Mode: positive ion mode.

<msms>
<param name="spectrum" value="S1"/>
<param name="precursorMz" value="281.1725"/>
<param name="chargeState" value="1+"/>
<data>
<peak x="264.2403" relInt="100"/>
<peak x="246.2300" relInt="58"/>
<peak x="69.0705" relInt="42" ion="C5H9+"/>
<peak x="95.0859" relInt="41" ion="C7H11+"/>
<peak x="81.0705" relInt="40" ion="C6H9+"/>
<peak x="55.0550" relInt="36" ion="C4H7+"/>
<peak x="83.0861" relInt="30" ion="C6H11+"/>
<peak x="96.0893" relInt="28"/>
<peak x="67.0549" relInt="25" ion="C5H7+"/>
<peak x="109.1016" relInt="24" ion="C8H13+"/>
<peak x="82.0738" relInt="21"/>
<peak x="97.1016" relInt="20" ion="C7H13+"/>
<peak x="110.1048" relInt="20"/>
<peak x="70.0738" relInt="15"/>
<peak x="57.0706" relInt="13" ion="C4H9+"/>
<peak x="84.0893" relInt="13"/>
<peak x="98.1049" relInt="12"/>
<peak x="123.1171" relInt="12" ion="C9H15+"/>
</data>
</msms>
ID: C14H26NaO4+; most likely C14H26O4 as [M+Na]+. No structure assigned. (p = 0.72) The spectrum may be mixed. Retention time: 9.3 min. Collision energy 40.
Candidates for C14H26O4 [M+Na]+, with the chance of each: 0.14 Tetradecanedioic acid, O=C(O)CCCCCCCCCCCCC(=O)O; 0.86 not listed

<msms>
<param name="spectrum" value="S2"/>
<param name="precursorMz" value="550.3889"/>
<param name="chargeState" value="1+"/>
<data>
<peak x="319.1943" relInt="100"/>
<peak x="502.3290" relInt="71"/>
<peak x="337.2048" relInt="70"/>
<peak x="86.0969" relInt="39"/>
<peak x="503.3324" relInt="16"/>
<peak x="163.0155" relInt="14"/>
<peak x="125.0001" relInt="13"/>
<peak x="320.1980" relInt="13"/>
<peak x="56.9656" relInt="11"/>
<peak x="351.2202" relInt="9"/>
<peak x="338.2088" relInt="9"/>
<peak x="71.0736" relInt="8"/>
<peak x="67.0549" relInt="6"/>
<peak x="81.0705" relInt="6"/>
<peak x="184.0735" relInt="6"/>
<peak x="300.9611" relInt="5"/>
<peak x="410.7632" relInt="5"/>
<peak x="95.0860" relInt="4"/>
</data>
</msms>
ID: Small ions: 86.0969 C5H12N+, 81.0705 C6H9+, 67.0549 C5H7+. Retention time: 9.4 min. Collision energy 40.

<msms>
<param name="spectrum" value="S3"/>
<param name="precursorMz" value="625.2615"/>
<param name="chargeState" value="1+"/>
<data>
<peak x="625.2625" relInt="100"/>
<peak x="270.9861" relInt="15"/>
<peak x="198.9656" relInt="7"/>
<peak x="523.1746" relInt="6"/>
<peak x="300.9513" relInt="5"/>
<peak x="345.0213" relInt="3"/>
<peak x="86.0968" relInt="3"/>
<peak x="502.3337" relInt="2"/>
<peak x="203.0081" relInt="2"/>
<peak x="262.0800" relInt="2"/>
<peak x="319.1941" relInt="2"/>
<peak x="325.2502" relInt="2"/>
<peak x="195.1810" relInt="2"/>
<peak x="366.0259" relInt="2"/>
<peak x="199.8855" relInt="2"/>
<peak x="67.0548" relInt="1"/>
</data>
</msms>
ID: Small ions: 86.0968 C5H12N+, 67.0548 C5H7+. Possible markers: 86.0968 (leucine or isoleucine immonium). Retention time: 9.2 min. Collision energy 40.

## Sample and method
Organism: Triticum aestivum
Acquired on: Thermo Q Exactive HF-X Orbitrap
Material: grain
Extract: 80% methanol
Method: positive polarity, C18
Strain: Zhengmai 7698
Sample: cultivar: ZM7698; sample source: wheat grains
Data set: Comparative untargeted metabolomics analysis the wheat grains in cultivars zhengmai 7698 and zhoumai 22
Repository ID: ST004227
